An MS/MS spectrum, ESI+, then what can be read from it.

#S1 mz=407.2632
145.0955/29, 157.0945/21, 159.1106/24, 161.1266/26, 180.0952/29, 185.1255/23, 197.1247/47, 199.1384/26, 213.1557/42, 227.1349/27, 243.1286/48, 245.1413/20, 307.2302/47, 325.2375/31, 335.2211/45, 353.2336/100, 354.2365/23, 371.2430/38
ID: Precursor loses 2 H2O to 371.2430. Retention time: 352 s.

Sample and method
Organisms in the study include: Homo sapiens, Rattus norvegicus
Mass spectrometer: maXis
Preparation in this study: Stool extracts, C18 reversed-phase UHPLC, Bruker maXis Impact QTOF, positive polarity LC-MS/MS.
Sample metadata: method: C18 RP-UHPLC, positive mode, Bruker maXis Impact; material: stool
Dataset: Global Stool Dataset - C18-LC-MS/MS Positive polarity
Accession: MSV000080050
